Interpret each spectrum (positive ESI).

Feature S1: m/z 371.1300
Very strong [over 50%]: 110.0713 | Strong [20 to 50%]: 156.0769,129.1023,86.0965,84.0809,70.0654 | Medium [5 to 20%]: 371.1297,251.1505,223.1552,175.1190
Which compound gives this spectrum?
Fragments with one fitting formula: 156.0769 C6H10N3O2+, 110.0713 C5H8N3+, 86.0965 C5H12N+, 84.0809 C5H10N+, 70.0654 C4H8N+. Possible markers: 110.0713 (histidine immonium), 86.0965 (leucine or isoleucine immonium), 84.0809 (lysine or pipecolate immonium). No confident formula. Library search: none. Observed at 0.3 min.

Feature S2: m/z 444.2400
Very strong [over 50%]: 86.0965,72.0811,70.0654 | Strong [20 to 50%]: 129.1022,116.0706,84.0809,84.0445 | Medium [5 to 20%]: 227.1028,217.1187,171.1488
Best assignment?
Fragments with one fitting formula: 116.0706 C5H10NO2+, 86.0965 C5H12N+, 84.0809 C5H10N+, 84.0445 C4H6NO+, 72.0811 C4H10N+, 70.0654 C4H8N+. Possible markers: 86.0965 (leucine or isoleucine immonium), 84.0809 (lysine or pipecolate immonium), 84.0445 (glutamate or glutamine fragment). No confident formula. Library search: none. Observed at 1.0 min.

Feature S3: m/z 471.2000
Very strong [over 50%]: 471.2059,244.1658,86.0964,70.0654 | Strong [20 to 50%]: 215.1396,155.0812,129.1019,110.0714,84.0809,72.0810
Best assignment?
Fragments with one fitting formula: 110.0714 C5H8N3+, 86.0964 C5H12N+, 84.0809 C5H10N+, 72.0810 C4H10N+, 70.0654 C4H8N+. Possible markers: 110.0714 (histidine immonium), 86.0964 (leucine or isoleucine immonium), 84.0809 (lysine or pipecolate immonium). No confident formula. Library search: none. Observed at 1.1 min.

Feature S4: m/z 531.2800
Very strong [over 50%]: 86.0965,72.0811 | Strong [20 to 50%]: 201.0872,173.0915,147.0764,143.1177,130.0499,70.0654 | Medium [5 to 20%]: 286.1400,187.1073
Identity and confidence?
Fragments with one fitting formula: 173.0915 C7H13N2O3+, 147.0764 C5H11N2O3+, 143.1177 C7H15N2O+, 130.0499 C5H8NO3+, 86.0965 C5H12N+, 72.0811 C4H10N+, 70.0654 C4H8N+. Possible markers: 86.0965 (leucine or isoleucine immonium), 70.0654 (proline immonium). No confident formula. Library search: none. Observed at 1.5 min.

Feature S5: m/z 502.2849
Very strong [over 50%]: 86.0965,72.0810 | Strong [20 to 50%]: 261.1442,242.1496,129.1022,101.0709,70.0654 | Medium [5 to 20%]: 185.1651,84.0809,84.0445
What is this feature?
Best ion formula, uncertain: C22H40N5O8+. (p = 0.66). Observed at 1.9 min.

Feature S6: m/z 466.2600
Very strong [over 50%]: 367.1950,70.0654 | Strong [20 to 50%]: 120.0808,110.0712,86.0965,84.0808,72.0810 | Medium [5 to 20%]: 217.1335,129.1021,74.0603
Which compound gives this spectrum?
Fragments with one fitting formula: 120.0808 C8H10N+, 110.0712 C5H8N3+, 86.0965 C5H12N+, 84.0808 C5H10N+, 74.0603 C3H8NO+, 72.0810 C4H10N+, 70.0654 C4H8N+. Possible markers: 120.0808 (phenylalanine immonium), 110.0712 (histidine immonium), 86.0965 (leucine or isoleucine immonium). No confident formula. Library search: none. Observed at 2.0 min.

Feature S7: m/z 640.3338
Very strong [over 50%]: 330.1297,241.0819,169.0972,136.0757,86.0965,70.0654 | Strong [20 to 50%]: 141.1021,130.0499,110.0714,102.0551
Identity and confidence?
Fragments with one fitting formula: 169.0972 C8H13N2O2+, 141.1021 C7H13N2O+, 136.0757 C8H10NO+, 130.0499 C5H8NO3+, 110.0714 C5H8N3+, 102.0551 C4H8NO2+, 86.0965 C5H12N+, 70.0654 C4H8N+. Possible markers: 136.0757 (tyrosine immonium), 110.0714 (histidine immonium), 86.0965 (leucine or isoleucine immonium). No confident formula. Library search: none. Observed at 2.2 min.

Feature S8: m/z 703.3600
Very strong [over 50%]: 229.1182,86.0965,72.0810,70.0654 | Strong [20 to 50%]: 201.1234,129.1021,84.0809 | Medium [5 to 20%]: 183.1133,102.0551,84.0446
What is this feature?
Fragments with one fitting formula: 102.0551 C4H8NO2+, 86.0965 C5H12N+, 84.0809 C5H10N+, 84.0446 C4H6NO+, 72.0810 C4H10N+, 70.0654 C4H8N+. Possible markers: 86.0965 (leucine or isoleucine immonium), 84.0809 (lysine or pipecolate immonium), 84.0446 (glutamate or glutamine fragment). No confident formula. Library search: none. Observed at 2.4 min.

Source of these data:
Source: Mus musculus
Mass spectrometer: Q Exactive
Extract: methanol-water (1:1)
Method: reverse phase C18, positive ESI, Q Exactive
Material: duodenum
Study: ABX 3D Mouse Plates 1-16
Accession: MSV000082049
